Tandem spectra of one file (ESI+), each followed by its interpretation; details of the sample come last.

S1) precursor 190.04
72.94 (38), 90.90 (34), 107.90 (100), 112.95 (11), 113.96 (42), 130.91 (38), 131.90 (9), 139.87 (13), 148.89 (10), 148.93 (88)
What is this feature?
Reads as inorganic or metal-containing ion. A better scan would help confirm this. Estimated probability 0.78. tR 19.5 min.

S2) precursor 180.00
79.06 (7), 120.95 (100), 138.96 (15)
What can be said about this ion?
Reads as inorganic or metal-containing ion. A better scan would help confirm this. Estimated probability 0.78. tR 19.3 min.

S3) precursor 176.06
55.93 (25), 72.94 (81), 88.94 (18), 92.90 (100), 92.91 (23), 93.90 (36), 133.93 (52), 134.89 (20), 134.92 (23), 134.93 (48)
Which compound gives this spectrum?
Reads as inorganic or metal-containing ion. A better scan would help confirm this. Estimated probability 0.78. tR 19.6 min.

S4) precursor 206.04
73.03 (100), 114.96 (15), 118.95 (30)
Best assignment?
Reads as inorganic or metal-containing ion. A better scan would help confirm this. Estimated probability 0.78. tR 19.5 min.

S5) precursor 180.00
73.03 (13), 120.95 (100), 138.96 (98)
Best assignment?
Reads as inorganic or metal-containing ion. A better scan would help confirm this. Estimated probability 0.78. tR 19.4 min.

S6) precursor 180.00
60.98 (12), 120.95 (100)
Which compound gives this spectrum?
Reads as inorganic or metal-containing ion. A better scan would help confirm this. Estimated probability 0.78. tR 19.4 min.

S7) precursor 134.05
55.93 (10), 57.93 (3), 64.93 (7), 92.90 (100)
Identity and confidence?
Reads as inorganic or metal-containing ion. A better scan would help confirm this. Estimated probability 0.73. tR 19.5 min.

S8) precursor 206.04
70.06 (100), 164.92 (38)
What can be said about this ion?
Reads as inorganic or metal-containing ion. A better scan would help confirm this. Estimated probability 0.78. tR 19.4 min.

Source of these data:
Instrument: ABI Sciex 5600 TripleTOF
Run type: standard
Sample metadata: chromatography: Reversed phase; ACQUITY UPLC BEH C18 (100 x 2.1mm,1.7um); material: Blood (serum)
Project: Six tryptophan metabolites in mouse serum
